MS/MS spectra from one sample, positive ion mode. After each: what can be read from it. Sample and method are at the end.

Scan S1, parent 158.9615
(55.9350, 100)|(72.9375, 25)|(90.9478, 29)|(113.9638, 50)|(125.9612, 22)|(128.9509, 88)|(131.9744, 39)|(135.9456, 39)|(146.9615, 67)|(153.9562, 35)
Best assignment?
Reads as inorganic or metal-containing ion. Eluted at 33 s.

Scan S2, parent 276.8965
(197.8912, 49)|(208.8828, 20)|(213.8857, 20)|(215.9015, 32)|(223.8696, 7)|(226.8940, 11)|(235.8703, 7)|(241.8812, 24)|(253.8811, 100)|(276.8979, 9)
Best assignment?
Reads as inorganic or metal-containing ion. Eluted at 33 s.

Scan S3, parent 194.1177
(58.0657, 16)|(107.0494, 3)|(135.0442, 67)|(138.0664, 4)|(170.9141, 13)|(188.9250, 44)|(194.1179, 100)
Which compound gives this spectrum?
Ion C11H16NO2+, likely [M]+ of C11H16NO2; structure open. Eluted at 33 s.
Structure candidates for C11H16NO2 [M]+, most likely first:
(4-carboxyphenyl)methyl-trimethylazanium, C[N+](C)(C)Cc1ccc(C(=O)O)cc1: 0.51
(3-carboxyphenyl)methyl-trimethylazanium, C[N+](C)(C)Cc1cccc(C(=O)O)c1: 0.03
not listed: 0.46
Annotated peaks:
m/z 58.0657 C3H8N+
m/z 107.0494 C7H7O+ loss of C4H9NO
m/z 135.0442 C8H7O2+ loss of C3H9N
m/z 194.1179 C11H16NO2+ (precursor)

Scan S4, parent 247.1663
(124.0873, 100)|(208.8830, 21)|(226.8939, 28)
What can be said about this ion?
Tentative composition C12H19N6+. Another ion of the same compound would help confirm this. Eluted at 136 s.
Annotated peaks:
m/z 124.0873 C6H10N3+

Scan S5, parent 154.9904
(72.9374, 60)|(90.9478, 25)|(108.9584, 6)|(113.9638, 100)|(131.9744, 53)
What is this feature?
Reads as inorganic or metal-containing ion. Eluted at 139 s.

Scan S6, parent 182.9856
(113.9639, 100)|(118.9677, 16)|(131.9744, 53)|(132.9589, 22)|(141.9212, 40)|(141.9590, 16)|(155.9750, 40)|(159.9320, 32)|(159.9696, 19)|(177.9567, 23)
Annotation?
Reads as inorganic or metal-containing ion. Eluted at 127 s.

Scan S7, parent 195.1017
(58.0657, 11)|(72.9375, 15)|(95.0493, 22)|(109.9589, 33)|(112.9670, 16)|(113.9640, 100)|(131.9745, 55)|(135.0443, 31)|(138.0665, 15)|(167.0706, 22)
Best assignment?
Tentative composition C11H15O3+. Much of the strong signal is not assigned to this ion. Eluted at 148 s.

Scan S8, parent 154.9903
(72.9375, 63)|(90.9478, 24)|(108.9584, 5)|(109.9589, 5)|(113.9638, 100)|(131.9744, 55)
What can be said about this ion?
Reads as inorganic or metal-containing ion. Eluted at 31 s.

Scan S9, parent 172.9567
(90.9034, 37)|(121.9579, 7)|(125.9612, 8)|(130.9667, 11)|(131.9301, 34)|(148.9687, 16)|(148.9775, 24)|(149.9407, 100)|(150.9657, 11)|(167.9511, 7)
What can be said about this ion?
Reads as inorganic or metal-containing ion. Eluted at 123 s.

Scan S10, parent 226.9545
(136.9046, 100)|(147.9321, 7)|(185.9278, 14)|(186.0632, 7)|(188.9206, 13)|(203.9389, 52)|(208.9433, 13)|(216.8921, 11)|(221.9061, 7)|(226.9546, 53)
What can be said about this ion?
Reads as inorganic or metal-containing ion. Eluted at 4 s.

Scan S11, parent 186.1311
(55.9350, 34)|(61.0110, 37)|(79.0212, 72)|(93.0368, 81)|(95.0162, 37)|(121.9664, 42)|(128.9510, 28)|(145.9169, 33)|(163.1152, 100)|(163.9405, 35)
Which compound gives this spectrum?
Unknown. Eluted at 129 s.

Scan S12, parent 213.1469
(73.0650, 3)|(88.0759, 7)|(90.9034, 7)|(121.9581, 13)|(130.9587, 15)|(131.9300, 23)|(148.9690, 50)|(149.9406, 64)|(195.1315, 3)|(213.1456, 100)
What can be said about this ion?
Reads as inorganic or metal-containing ion. A better scan would help confirm this. Eluted at 133 s.

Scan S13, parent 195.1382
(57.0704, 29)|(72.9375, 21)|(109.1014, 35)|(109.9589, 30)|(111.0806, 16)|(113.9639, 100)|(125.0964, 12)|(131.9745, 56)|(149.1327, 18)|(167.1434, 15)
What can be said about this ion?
Tentative composition C12H19O2+. Much of the strong signal is not assigned to this ion. Eluted at 138 s.

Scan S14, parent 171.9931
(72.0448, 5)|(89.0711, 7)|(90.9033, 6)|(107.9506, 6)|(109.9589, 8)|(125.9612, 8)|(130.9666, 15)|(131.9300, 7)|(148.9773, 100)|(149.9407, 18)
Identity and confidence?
Reads as inorganic or metal-containing ion. Eluted at 38 s.

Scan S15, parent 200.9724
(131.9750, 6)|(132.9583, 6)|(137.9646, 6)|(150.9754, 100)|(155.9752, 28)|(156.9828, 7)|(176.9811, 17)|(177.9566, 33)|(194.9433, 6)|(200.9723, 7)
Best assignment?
Reads as inorganic or metal-containing ion. Eluted at 44 s.

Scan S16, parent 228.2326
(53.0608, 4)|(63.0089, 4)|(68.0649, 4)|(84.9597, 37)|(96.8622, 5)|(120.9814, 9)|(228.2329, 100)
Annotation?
Tentative composition C14H30NO+. A better scan would help confirm this. Eluted at 130 s.

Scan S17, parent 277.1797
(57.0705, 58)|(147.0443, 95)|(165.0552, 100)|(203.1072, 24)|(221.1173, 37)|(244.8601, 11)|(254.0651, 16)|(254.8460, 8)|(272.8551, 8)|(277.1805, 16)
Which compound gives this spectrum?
Tentatively 3,5-Di-tert-butyl-4-hydroxycinnamic acid, (E)-, CC(C)(C)c1cc(C=CC(=O)O)cc(C(C)(C)C)c1O or a related isomer (C17H24O3, [M+H]+). Eluted at 148 s.
Structure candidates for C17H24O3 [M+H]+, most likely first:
3,5-Di-tert-butyl-4-hydroxycinnamic acid, (E)-, CC(C)(C)c1cc(C=CC(=O)O)cc(C(C)(C)C)c1O: 0.41
6,8-ditert-butyl-2-hydroxy-2,3-dihydrochromen-4-one, CC(C)(C)c1cc2c(c(C(C)(C)C)c1)OC(O)CC2=O: 0.04
not listed: 0.55
Annotated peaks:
m/z 57.0705 C4H9+
m/z 147.0443 C9H7O2+
m/z 165.0552 C9H9O3+
m/z 203.1072 C13H15O2+ loss of C4H10O
m/z 221.1173 C13H17O3+ loss of C4H8
m/z 277.1805 C17H25O3+ (precursor)

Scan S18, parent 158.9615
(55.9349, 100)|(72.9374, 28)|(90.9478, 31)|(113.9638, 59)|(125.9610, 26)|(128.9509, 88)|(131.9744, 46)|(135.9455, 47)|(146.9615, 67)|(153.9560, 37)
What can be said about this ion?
Reads as inorganic or metal-containing ion. Eluted at 93 s.

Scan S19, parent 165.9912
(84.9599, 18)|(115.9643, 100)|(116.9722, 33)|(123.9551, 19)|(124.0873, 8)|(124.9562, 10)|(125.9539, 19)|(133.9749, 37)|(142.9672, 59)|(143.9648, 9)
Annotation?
Reads as inorganic or metal-containing ion. Eluted at 136 s.

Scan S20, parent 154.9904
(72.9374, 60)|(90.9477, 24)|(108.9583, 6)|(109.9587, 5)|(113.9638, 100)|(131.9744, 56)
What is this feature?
Reads as inorganic or metal-containing ion. Eluted at 109 s.

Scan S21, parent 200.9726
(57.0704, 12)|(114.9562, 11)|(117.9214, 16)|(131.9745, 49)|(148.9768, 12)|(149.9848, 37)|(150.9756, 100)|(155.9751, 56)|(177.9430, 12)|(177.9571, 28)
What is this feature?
Reads as inorganic or metal-containing ion. Eluted at 140 s.

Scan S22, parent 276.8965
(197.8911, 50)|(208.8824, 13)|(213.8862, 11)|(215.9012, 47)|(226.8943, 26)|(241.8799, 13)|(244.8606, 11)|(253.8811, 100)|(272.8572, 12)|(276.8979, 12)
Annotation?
Reads as inorganic or metal-containing ion. Eluted at 63 s.

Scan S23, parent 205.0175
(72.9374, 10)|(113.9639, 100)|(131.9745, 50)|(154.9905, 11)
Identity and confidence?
Reads as inorganic or metal-containing ion. Eluted at 134 s.

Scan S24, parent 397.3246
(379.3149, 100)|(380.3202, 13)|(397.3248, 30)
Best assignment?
Neutral losses: H2O to 379.3149. Candidate ion formulas, none certain: C23H45N2OS+ (score 0.35, explains 63%). Eluted at 137 s.

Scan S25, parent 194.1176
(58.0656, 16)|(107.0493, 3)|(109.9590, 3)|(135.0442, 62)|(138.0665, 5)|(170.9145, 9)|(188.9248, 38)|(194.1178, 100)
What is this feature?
Ion C11H16NO2+, likely [M]+ of C11H16NO2; structure open. Eluted at 64 s.
Structure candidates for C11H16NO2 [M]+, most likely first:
(4-carboxyphenyl)methyl-trimethylazanium, C[N+](C)(C)Cc1ccc(C(=O)O)cc1: 0.51
(3-carboxyphenyl)methyl-trimethylazanium, C[N+](C)(C)Cc1cccc(C(=O)O)c1: 0.03
not listed: 0.46
Annotated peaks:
m/z 58.0656 C3H8N+
m/z 107.0493 C7H7O+ loss of C4H9NO
m/z 135.0442 C8H7O2+ loss of C3H9N
m/z 194.1178 C11H16NO2+ (precursor)

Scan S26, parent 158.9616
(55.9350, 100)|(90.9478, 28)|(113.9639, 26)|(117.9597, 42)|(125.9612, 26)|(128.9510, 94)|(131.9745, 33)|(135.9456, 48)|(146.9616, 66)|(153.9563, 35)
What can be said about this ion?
Reads as inorganic or metal-containing ion. Eluted at 124 s.

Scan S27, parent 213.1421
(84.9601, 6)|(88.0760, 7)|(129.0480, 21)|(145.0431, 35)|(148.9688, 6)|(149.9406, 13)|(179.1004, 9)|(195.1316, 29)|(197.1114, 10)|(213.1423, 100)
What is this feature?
Neutral losses: H2O to 195.1316. Eluted at 122 s.

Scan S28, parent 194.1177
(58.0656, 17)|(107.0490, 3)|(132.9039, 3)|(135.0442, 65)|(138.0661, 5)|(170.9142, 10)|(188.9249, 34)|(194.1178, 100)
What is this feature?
Ion C11H16NO2+, likely [M]+ of C11H16NO2; structure open. Eluted at 94 s.
Structure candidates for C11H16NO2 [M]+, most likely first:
(4-carboxyphenyl)methyl-trimethylazanium, C[N+](C)(C)Cc1ccc(C(=O)O)cc1: 0.51
(3-carboxyphenyl)methyl-trimethylazanium, C[N+](C)(C)Cc1cccc(C(=O)O)c1: 0.03
not listed: 0.46
Annotated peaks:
m/z 58.0656 C3H8N+
m/z 107.0490 C7H7O+ loss of C4H9NO
m/z 135.0442 C8H7O2+ loss of C3H9N
m/z 194.1178 C11H16NO2+ (precursor)

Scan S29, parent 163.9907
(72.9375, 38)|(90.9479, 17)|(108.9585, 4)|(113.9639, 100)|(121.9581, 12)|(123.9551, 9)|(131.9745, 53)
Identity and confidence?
Reads as inorganic or metal-containing ion. Eluted at 137 s.

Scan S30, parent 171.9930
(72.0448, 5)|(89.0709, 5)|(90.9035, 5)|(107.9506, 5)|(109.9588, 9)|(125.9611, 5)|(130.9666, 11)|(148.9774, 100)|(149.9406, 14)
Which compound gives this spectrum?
Reads as inorganic or metal-containing ion. Eluted at 7 s.

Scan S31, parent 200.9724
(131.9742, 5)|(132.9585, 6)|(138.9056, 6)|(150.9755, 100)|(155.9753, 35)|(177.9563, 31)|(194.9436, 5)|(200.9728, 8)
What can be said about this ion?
Reads as inorganic or metal-containing ion. Eluted at 4 s.

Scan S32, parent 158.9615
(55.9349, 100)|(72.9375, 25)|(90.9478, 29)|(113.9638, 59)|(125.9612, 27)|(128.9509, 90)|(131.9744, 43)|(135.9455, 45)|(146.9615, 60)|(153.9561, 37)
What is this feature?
Reads as inorganic or metal-containing ion. Eluted at 63 s.

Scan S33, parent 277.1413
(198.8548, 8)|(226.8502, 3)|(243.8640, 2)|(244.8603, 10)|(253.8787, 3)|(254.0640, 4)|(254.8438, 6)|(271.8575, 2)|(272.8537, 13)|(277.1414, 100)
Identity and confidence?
The ion is C14H22NaO4+. Another ion of the same compound would help confirm this. Eluted at 138 s.

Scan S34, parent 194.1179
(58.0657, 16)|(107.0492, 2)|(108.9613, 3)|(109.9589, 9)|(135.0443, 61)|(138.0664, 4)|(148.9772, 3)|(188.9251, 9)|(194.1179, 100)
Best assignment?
Tentatively (4-carboxyphenyl)methyl-trimethylazanium, C[N+](C)(C)Cc1ccc(C(=O)O)cc1 (C11H16NO2, [M]+). A better scan would help confirm this. Eluted at 124 s.
Structure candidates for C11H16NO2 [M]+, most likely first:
(4-carboxyphenyl)methyl-trimethylazanium, C[N+](C)(C)Cc1ccc(C(=O)O)cc1: 0.62
(3-carboxyphenyl)methyl-trimethylazanium, C[N+](C)(C)Cc1cccc(C(=O)O)c1: 0.03
not listed: 0.35
Annotated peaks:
m/z 58.0657 C3H8N+
m/z 107.0492 C7H7O+ loss of C4H9NO
m/z 135.0443 C8H7O2+ loss of C3H9N
m/z 194.1179 C11H16NO2+ (precursor)

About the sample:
Acquired on: Q Exactive
Method: C18 RP-UHPLC Q Exactive positive
Run type: blank
Title: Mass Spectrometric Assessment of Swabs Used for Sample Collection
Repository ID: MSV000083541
